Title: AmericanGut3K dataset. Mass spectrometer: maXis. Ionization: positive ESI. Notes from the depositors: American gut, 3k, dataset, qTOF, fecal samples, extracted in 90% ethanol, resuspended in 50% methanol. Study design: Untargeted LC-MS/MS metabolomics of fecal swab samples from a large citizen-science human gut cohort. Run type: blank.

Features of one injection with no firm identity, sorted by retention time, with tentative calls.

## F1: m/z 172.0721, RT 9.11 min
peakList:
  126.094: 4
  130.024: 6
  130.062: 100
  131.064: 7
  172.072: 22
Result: Tentative composition C6H10N3O3+. Estimated probability 0.56.
Annotated peaks: 172.072 C6H10N3O3+ (precursor); 130.062 C4H8N3O2+ (loss of C2H2O); 130.024 C3H4N3O3+ (loss of C3H6)

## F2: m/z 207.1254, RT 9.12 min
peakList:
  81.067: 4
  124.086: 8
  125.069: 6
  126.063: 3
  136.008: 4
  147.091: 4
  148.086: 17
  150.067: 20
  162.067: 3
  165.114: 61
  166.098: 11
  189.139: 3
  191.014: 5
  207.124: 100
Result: C10H15N4O+; most likely C10H14N4O as [M+H]+. No structure assigned.

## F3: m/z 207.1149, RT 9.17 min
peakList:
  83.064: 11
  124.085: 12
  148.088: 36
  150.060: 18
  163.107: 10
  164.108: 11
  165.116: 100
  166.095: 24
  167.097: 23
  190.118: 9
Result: Losses from the precursor: HNCO to 164.108.

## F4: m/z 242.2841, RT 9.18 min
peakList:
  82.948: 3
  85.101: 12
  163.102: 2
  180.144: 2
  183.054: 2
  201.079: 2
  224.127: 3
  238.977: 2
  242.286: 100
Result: Composition C16H36N+; not identified further.

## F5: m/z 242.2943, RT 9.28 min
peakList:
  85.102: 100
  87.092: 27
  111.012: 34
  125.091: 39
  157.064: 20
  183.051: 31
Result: Unknown.

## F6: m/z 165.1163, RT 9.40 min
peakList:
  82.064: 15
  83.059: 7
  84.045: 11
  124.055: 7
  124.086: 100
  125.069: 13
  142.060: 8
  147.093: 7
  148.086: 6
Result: No annotation.

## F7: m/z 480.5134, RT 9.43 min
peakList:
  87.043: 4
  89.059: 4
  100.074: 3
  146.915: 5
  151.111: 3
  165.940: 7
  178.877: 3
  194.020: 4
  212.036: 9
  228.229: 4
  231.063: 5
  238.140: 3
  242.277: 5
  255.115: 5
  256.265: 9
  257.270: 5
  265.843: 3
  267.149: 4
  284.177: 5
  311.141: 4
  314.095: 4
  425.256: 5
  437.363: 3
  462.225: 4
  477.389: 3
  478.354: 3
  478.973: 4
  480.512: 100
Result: Tentative composition C32H66NO+.

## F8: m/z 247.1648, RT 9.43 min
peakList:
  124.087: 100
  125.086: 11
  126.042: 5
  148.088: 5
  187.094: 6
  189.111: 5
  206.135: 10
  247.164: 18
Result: Tentative composition C12H19N6+. Estimated probability 0.74.
Annotated peaks: 247.164 C12H19N6+ (precursor); 148.088 C8H10N3+ (loss of C4H9N3); 124.087 C6H10N3+

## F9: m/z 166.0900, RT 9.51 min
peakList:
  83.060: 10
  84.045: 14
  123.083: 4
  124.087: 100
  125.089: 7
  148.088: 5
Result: No annotation.

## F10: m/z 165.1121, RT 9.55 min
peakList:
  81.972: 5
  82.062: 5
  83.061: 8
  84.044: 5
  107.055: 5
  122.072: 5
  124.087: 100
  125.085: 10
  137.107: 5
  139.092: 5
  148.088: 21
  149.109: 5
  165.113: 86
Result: Fragments with one fitting formula: 137.107 C8H13N2+, 83.061 C4H7N2+.

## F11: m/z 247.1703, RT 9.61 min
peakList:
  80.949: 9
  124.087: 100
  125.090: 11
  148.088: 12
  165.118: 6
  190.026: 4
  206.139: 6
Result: Tentative composition C16H23O2+. This scan alone may not settle the call. Estimated probability 0.75.
Annotated peaks: 148.088 C10H12O+•

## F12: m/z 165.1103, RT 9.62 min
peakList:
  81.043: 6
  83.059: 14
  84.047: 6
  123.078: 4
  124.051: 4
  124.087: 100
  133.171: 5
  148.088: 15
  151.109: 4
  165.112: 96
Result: Tentative composition C6H14N4Na+. This spectrum alone may not be enough to confirm it. Estimated probability 0.73.
Annotated peaks: 165.112 C6H14N4Na+ (precursor); 124.087 C6H10N3+ (loss of H4NNa); 81.043 C2H6N2Na+ (loss of C4H8N2)

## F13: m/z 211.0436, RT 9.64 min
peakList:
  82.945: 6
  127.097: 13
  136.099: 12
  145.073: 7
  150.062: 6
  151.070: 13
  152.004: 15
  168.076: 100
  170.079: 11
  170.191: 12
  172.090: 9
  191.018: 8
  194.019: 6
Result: Not annotated.

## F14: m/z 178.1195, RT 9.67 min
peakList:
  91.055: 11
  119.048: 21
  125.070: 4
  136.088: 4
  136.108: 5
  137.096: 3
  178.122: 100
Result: Losses from the precursor: C2H2O to 136.108.

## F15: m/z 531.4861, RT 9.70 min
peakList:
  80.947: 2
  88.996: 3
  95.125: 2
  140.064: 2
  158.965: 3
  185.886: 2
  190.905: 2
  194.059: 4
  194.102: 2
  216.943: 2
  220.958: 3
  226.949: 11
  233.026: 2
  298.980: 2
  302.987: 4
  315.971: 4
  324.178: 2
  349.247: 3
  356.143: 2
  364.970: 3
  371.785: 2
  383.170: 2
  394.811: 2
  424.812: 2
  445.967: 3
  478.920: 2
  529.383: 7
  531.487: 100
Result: Composition C32H64N2NaO2+; not identified further. This ion alone may not settle the call.

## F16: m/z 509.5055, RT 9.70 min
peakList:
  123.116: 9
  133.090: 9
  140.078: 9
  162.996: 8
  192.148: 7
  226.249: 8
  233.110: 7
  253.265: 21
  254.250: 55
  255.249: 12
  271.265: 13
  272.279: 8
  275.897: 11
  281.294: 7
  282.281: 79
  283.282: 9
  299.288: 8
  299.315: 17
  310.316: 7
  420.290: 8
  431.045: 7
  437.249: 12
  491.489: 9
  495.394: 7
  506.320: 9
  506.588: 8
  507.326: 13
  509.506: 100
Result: Tentative composition C32H65N2O2+. This scan alone may not settle the call.

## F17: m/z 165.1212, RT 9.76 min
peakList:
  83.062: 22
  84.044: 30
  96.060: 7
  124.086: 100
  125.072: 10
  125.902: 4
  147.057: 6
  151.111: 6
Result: Tentative composition C9H14N3+. The selected precursor is its M+1 isotope peak. Estimated probability 0.78.

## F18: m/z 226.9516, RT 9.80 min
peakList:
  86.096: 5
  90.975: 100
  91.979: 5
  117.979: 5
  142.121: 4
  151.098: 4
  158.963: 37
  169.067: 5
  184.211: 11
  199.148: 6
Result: Reads as inorganic or metal-containing ion. Estimated probability 0.80.

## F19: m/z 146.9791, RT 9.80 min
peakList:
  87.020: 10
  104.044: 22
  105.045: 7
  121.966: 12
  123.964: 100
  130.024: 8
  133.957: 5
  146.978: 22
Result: Reads as inorganic or metal-containing ion. Estimated probability 0.80.
